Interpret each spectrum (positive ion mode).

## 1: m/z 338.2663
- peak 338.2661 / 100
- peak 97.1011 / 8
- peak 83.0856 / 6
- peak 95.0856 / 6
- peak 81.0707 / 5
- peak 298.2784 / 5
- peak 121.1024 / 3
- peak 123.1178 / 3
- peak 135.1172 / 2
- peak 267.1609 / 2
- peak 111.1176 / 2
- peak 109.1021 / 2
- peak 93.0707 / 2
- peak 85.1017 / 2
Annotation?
Tentative composition C18H37NNaO3+. This ion alone may not settle the call. Confidence 0.86. tR 5.1 min.
Assigned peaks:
  81.0707 C6H9+
  83.0856 C6H11+
  85.1017 C6H13+
  93.0707 C7H9+
  95.0856 C7H11+
  97.1011 C7H13+
  109.1021 C8H13+
  111.1176 C8H15+
  338.2661 C18H37NNaO3+ (precursor)

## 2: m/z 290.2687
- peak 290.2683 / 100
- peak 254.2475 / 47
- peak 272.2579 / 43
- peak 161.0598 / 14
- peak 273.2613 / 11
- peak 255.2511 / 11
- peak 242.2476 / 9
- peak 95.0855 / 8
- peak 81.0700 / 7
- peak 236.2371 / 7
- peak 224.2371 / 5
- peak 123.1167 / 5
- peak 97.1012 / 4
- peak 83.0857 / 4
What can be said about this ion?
Ion C16H36NO3+, likely [M+H]+ of C16H35NO3; structure open. Confidence 0.82. tR 4.9 min.
Assigned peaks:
  81.0700 C6H9+
  83.0857 C6H11+
  95.0855 C7H11+
  97.1012 C7H13+
  224.2371 C15H30N+
  236.2371 C16H30N+
  242.2476 C15H32NO+
  254.2475 C16H32NO+
  272.2579 C16H34NO2+
  290.2683 C16H36NO3+ (precursor)

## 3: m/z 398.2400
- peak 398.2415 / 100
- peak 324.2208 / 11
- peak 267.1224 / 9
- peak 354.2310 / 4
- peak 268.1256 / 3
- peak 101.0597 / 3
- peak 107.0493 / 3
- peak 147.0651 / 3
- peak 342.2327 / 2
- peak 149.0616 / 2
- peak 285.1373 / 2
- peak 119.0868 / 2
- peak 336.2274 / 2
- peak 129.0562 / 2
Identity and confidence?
Ion C21H33N3NaO3+, likely [M+Na]+ of C21H33N3O3; structure open. This ion alone may not settle the call. Confidence 0.71. tR 5.0 min.
Assigned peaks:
  101.0597 C5H9O2+
  107.0493 C7H7O+
  267.1224 C15H18NNaO2+•
  324.2208 C21H28N2O+•
  398.2415 C21H33N3NaO3+ (precursor)

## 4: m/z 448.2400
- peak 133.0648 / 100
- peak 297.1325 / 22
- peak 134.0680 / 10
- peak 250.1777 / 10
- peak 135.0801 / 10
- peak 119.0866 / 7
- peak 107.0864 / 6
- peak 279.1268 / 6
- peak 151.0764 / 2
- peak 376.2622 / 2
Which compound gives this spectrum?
Low-mass fragments fit 119.0866 C9H11+, 107.0864 C8H11+. No formula scored well. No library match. tR 5.0 min.

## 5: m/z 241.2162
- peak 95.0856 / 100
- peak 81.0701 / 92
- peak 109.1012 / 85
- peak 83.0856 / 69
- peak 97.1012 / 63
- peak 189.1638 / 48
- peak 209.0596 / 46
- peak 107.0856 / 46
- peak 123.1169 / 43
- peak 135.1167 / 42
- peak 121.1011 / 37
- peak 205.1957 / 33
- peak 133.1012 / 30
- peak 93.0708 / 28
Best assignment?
Ion C15H29O2+, likely [M+H]+ of C15H28O2; structure open. Confidence 0.85. tR 5.0 min.
Assigned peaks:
  81.0701 C6H9+
  83.0856 C6H11+
  93.0708 C7H9+
  95.0856 C7H11+
  97.1012 C7H13+
  107.0856 C8H11+
  109.1012 C8H13+
  189.1638 C14H21+
  205.1957 C15H25+

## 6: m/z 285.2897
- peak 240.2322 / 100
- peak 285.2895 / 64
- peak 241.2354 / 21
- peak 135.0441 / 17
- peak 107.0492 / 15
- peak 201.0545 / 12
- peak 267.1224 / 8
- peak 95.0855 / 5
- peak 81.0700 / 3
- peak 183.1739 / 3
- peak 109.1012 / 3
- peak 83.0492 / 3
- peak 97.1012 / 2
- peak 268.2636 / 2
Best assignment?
[M+H]+ of C17H36N2O; probably N-[3-(Dimethylamino)propyl]dodecanamide, CCCCCCCCCCCC(=O)NCCCN(C)C or a near isomer. Confidence 0.85. tR 5.0 min.
Assigned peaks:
  95.0855 C7H11+
  240.2322 C15H30NO+
  285.2895 C17H37N2O+ (precursor)
Candidates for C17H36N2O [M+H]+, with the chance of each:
  N-[3-(Dimethylamino)propyl]dodecanamide, CCCCCCCCCCCC(=O)NCCCN(C)C 85%
  something else 15%

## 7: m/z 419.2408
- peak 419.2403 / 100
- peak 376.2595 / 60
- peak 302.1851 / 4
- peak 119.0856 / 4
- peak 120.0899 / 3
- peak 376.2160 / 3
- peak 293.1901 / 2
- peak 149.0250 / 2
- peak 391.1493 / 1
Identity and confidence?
Tentative composition C22H36NaO6+. This ion alone may not settle the call. tR 5.0 min.

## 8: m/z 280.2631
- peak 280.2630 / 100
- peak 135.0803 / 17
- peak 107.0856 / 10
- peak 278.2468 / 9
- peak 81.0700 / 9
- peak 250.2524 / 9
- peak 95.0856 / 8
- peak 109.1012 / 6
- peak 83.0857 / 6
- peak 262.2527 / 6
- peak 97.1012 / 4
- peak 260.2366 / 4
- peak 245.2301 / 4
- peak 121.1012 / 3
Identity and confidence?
Ion C18H34NO+, likely [M+H]+ of C18H33NO; structure open. Confidence 0.74. tR 5.0 min.
Assigned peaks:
  81.0700 C6H9+
  83.0857 C6H11+
  95.0856 C7H11+
  97.1012 C7H13+
  107.0856 C8H11+
  109.1012 C8H13+
  135.0803 C9H11O+
  250.2524 C17H32N+
  262.2527 C18H32N+
  280.2630 C18H34NO+ (precursor)

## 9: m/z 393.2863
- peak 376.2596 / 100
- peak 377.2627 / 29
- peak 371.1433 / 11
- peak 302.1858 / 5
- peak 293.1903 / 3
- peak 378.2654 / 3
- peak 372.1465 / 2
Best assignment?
[M+NH4]+ of C21H33N3O3; best candidate, uncertain: CC(C)(C)C(=O)Nc1cc(NC(=O)C(C)(C)C)cc(NC(=O)C(C)(C)C)c1. Confidence 0.66. tR 5.0 min.
Assigned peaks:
  376.2596 C21H34N3O3+
Candidates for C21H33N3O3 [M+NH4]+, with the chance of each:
  CC(C)(C)C(=O)Nc1cc(NC(=O)C(C)(C)C)cc(NC(=O)C(C)(C)C)c1 66%
  N-[3,5-bis(2-methylbutanoylamino)phenyl]-2-methylbutanamide, CCC(C)C(=O)Nc1cc(NC(=O)C(C)CC)cc(NC(=O)C(C)CC)c1 5%
  something else 29%

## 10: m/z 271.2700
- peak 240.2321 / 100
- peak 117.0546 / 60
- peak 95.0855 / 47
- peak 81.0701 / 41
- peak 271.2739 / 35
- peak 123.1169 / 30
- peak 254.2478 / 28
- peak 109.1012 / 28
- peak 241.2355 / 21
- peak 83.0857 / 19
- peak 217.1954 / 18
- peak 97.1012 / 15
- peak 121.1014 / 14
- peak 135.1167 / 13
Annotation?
No formula scored well. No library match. tR 4.9 min.

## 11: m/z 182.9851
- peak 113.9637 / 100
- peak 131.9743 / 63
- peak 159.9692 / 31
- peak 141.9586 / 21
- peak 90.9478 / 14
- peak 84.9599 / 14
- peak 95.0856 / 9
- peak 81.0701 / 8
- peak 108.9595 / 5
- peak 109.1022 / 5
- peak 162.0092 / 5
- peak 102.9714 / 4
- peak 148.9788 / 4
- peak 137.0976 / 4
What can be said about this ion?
Reads as inorganic or metal-containing ion. Confidence 0.80. tR 5.0 min.

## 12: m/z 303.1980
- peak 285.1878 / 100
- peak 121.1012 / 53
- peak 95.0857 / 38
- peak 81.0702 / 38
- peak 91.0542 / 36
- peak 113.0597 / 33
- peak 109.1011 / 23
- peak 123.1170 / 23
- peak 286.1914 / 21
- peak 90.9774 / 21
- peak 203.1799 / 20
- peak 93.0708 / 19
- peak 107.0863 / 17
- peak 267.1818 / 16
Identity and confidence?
Tentative composition C16H31O3S+. Confidence 0.69. tR 4.9 min.
Assigned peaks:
  81.0702 C6H9+
  91.0542 C7H7+
  93.0708 C7H9+
  95.0857 C7H11+
  107.0863 C8H11+
  109.1011 C8H13+
  113.0597 C6H9O2+
  203.1799 C15H23+
  285.1878 C16H29O2S+

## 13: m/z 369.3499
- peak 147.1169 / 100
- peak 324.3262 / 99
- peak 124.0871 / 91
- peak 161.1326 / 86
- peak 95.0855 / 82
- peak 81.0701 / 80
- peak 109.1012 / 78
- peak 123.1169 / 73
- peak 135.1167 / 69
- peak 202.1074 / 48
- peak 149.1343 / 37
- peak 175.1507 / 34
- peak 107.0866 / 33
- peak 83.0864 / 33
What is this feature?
Low-mass fragments fit 161.1326 C12H17+, 147.1169 C11H15+, 109.1012 C8H13+, 107.0866 C8H11+, 95.0855 C7H11+, 83.0864 C6H11+, 81.0701 C6H9+. No formula scored well. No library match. tR 4.9 min.

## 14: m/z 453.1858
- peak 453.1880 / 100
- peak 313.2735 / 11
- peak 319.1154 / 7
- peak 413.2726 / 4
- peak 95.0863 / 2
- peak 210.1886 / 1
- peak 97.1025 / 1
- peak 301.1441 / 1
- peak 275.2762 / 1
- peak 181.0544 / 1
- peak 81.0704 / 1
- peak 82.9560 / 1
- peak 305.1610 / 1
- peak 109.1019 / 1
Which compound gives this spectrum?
Low-mass fragments fit 109.1019 C8H13+, 95.0863 C7H11+, 81.0704 C6H9+. No formula scored well. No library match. tR 4.9 min.

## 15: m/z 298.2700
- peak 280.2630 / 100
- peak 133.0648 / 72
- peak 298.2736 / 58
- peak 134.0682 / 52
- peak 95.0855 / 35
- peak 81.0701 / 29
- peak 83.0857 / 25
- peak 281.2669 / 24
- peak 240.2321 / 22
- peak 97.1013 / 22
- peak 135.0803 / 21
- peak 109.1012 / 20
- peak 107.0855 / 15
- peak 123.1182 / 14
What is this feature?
Low-mass fragments fit 97.1013 C7H13+, 95.0855 C7H11+, 83.0857 C6H11+, 81.0701 C6H9+. No formula scored well. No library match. tR 5.0 min.

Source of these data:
The study covers: Homo sapiens, Propionibacterium acnes
Acquired on: Q Exactive
Preparation in this study: Hair follicle extracts analysed by LC-MS/MS on a Q Exactive (untargeted); targeted detection on a triple quadrupole.
Dataset: hair follicles propimycin detection
Keywords: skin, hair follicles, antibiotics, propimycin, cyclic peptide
